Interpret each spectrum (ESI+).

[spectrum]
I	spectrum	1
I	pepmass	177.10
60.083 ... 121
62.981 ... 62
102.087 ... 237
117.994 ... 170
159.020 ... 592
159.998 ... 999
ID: Likely inorganic or metal-containing ion. A better scan would help confirm this. Estimated probability 0.78. Retention 1.0 min.

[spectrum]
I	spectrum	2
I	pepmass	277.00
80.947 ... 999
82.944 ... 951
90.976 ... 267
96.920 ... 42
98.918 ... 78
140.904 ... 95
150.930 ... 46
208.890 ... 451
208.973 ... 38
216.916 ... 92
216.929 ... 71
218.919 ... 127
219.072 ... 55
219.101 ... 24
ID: Likely inorganic or metal-containing ion. Estimated probability 0.80. Retention 1.0 min.

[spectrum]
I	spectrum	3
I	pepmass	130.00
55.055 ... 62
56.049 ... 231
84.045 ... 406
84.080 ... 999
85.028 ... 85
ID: Likely inorganic or metal-containing ion. A better scan would help confirm this. Estimated probability 0.78. Retention 1.0 min.

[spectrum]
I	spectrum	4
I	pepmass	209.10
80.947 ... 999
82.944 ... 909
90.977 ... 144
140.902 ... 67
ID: Likely inorganic or metal-containing ion. Estimated probability 0.80. Retention 1.0 min.

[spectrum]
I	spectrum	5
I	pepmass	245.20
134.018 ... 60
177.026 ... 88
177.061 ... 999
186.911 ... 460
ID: Likely inorganic or metal-containing ion. A better scan would help confirm this. Estimated probability 0.78. Retention 1.0 min.

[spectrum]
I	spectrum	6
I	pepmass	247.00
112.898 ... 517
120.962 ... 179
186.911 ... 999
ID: Likely inorganic or metal-containing ion. A better scan would help confirm this. Estimated probability 0.78. Retention 1.0 min.

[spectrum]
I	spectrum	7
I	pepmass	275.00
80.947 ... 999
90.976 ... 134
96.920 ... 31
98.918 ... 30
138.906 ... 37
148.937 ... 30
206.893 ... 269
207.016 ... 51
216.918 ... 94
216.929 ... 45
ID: Likely inorganic or metal-containing ion. Estimated probability 0.80. Retention 1.0 min.

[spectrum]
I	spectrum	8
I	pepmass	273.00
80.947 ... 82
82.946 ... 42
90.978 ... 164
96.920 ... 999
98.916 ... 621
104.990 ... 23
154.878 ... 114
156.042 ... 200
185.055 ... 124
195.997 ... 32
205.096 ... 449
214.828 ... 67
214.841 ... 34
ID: Likely inorganic or metal-containing ion. A better scan would help confirm this. Estimated probability 0.78. Retention 1.0 min.

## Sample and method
Sample origin: Mus musculus
Acquired on: ABI Sciex 5600 TripleTOF
Material: serum
Treatment: none (chow diet)
Genotype: Ahr knockout (Ahr-/-)
Run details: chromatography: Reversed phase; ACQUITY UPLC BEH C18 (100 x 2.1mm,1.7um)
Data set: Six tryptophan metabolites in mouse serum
